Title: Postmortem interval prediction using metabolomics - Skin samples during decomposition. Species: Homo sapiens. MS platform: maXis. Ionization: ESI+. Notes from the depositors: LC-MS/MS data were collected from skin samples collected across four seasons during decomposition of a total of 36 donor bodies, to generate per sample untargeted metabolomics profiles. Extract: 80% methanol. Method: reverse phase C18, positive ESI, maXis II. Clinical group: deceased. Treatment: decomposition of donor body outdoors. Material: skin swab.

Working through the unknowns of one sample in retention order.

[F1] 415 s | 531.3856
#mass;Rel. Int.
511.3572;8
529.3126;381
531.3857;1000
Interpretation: Ion formula probably C27H56NaO8+. Another ion of the same compound would help confirm this.

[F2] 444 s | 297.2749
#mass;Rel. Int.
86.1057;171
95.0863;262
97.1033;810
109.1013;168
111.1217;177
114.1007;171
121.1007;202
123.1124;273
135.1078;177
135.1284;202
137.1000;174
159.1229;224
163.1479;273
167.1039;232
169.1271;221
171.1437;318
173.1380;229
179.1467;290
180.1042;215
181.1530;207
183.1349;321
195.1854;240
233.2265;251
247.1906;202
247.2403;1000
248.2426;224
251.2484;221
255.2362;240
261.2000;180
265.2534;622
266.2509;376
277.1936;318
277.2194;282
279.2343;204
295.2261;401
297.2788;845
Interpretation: Ion formula probably C19H37O2+. A better scan would help confirm this. Much of the strong signal is not assigned to this ion.

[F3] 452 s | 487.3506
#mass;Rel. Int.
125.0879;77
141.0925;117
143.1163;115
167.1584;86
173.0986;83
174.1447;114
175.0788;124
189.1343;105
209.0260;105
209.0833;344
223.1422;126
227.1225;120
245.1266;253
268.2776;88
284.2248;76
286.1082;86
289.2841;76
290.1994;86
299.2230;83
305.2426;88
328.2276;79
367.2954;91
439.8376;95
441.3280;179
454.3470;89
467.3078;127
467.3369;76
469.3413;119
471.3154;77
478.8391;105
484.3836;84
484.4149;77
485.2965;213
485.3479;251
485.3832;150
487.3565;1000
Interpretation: Precursor loses H2O to 469.3413. Small ions: 141.0925 C8H13O2+. Formula: undetermined. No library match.

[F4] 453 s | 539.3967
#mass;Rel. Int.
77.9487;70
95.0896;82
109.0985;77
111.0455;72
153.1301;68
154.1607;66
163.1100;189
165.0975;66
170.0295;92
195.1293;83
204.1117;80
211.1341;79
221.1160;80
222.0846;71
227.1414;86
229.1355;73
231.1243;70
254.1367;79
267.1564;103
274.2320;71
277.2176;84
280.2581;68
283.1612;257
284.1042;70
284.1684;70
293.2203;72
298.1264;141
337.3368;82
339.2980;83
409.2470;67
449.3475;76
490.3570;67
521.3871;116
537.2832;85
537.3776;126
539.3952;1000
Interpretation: Precursor loses H2O to 521.3871. Small ions: 154.1607 C10H20N+. Formula: undetermined. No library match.

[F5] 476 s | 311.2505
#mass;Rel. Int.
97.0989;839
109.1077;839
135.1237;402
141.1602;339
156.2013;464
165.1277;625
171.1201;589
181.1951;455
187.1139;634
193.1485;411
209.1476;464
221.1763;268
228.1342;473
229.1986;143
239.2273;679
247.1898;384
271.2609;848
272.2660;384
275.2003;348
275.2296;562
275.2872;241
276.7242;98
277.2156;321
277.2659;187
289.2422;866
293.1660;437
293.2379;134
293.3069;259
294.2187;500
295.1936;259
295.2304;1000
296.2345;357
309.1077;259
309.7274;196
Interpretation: Precursor loses H2S to 277.2659, 2 H2O to 275.2296. Formula: undetermined. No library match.

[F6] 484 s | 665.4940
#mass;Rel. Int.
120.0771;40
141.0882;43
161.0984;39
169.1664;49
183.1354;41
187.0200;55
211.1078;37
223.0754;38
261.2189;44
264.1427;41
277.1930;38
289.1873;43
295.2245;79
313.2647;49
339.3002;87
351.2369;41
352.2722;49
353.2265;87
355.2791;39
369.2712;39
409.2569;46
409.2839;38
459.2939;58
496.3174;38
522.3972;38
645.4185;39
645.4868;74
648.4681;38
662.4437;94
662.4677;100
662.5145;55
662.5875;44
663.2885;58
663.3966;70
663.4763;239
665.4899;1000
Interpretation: Precursor loses NH3 to 648.4681, HF to 645.4868. Formula: undetermined. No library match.

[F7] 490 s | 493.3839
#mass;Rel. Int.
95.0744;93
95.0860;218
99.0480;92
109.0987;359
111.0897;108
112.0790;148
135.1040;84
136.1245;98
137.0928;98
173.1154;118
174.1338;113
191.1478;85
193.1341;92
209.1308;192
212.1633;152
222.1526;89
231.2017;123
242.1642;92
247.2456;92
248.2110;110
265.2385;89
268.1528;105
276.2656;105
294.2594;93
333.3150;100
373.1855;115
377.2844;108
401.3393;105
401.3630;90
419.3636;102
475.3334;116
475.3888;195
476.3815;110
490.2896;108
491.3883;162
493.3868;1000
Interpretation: Small ions: 95.0860 C7H11+. Formula: undetermined. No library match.

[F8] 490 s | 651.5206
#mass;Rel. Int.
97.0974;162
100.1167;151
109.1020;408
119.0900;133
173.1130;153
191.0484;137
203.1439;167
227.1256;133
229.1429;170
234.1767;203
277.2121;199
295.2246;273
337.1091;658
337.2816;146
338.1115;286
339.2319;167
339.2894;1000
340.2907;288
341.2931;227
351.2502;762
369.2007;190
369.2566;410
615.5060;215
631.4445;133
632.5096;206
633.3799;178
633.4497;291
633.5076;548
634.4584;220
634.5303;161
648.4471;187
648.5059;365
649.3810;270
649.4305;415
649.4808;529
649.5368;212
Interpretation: Ion formula probably C39H71O7+. A better scan would help confirm this.

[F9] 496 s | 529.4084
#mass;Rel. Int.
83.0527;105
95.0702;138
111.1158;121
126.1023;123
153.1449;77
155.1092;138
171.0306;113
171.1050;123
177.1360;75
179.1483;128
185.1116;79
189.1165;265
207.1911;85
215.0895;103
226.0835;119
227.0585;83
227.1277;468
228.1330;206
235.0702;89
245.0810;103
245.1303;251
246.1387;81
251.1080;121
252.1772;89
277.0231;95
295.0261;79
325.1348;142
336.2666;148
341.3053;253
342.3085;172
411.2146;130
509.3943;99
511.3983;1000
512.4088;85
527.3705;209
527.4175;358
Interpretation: Ion formula probably C30H57O7+.

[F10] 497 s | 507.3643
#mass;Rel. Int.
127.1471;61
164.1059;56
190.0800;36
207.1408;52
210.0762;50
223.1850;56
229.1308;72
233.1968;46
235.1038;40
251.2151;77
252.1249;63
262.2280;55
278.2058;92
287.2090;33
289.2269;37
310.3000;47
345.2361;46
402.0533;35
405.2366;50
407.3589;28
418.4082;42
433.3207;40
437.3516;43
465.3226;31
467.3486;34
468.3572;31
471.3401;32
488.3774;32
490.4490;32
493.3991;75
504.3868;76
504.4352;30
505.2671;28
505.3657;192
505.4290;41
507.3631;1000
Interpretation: Precursor loses C3H6 to 465.3226. Small ions: 127.1471 C9H19+. Formula: undetermined. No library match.

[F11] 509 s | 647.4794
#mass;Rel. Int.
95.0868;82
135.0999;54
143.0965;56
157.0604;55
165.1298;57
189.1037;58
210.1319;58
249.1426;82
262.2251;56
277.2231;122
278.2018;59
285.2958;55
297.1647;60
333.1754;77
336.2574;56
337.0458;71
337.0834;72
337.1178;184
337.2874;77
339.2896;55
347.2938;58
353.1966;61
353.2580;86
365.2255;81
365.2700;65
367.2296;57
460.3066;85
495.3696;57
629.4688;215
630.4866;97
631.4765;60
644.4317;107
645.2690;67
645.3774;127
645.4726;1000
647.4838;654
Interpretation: Precursor loses H2O to 629.4688. Small ions: 135.0999 C6H15O3+, 95.0868 C7H11+. Candidate ion formulas, none certain: C34H67N2O9+ (score 0.11, explains 79%). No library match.

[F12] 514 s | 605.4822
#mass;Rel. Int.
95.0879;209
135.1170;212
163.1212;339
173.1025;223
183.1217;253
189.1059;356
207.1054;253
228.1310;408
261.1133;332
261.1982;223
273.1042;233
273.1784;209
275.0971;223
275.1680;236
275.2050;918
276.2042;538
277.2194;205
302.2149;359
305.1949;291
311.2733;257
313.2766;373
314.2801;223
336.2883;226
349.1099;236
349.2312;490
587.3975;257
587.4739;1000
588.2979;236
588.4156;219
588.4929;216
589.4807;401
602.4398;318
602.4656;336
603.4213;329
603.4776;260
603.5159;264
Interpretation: Precursor loses H2O to 587.4739. Formula: undetermined. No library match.

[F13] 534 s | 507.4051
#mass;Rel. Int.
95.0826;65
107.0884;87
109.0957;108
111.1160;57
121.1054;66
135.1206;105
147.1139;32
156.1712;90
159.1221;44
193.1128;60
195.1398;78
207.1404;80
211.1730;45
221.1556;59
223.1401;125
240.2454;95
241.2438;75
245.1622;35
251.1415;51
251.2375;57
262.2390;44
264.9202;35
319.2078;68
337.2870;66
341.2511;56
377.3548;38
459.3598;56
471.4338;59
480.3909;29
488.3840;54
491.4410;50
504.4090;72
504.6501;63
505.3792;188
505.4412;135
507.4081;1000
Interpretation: Precursor loses HCl to 471.4338. Small ions: 111.1160 C8H15+. Formula: undetermined. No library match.

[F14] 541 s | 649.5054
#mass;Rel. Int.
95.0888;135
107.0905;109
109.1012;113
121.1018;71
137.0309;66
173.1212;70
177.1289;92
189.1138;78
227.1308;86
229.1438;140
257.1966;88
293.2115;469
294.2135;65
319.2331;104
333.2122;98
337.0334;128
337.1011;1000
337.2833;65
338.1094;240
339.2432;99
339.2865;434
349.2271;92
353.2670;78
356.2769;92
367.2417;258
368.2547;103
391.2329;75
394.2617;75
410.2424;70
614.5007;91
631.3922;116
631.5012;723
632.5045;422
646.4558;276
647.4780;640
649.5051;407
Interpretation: Precursor loses H2O to 631.5012. Small ions: 121.1018 C9H13+. Formula: undetermined. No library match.

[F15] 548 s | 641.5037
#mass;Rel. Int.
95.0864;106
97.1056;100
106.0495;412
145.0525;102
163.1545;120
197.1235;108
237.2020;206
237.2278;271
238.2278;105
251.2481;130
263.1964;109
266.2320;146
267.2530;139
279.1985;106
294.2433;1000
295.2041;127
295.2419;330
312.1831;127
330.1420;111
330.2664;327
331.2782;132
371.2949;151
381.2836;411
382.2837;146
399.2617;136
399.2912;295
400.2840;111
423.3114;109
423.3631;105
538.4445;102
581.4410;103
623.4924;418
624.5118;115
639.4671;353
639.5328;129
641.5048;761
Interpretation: Ion formula probably C36H69N2O7+.
Fragment ions: 95.0864 C7H11+ | 106.0495 C3H8NO3+ | 251.2481 C16H31N2+ | 263.1964 C12H27N2O4+ | 294.2433 C18H32NO2+ | 295.2419 C22H31+ | 331.2782 C21H35N2O+ | 381.2836 C19H41O7+ | 423.3631 C25H47N2O3+ | 538.4445 C32H60NO5+ | 581.4410 C34H61O7+ (C2H8N2 lost) | 641.5048 precursor
Chance of each structure for C36H68N2O7 [M+H]+: CC(C)CCCCCCCCCCCC(=O)OC(CCCCCCCCCCC(C)C)CC(=O)NCC(=O)NC(CO)C(=O)O 0.38 | Topostin D (D640), CCCCCCCCCCCCCC(CC(=O)NCC(=O)NC(CO)C(=O)O)OC(=O)CCCCCCCCCCCC(C)C 0.03 | something else 0.59

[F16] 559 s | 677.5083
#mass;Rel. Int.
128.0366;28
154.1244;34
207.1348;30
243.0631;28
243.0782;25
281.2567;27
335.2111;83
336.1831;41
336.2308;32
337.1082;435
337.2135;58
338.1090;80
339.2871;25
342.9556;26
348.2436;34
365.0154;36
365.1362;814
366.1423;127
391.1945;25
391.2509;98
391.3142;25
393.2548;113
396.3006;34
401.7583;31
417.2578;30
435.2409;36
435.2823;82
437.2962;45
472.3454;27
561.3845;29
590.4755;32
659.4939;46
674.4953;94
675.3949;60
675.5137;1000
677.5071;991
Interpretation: Ion formula probably C37H70N2NaO7+. Another ion of the same compound would help confirm this.
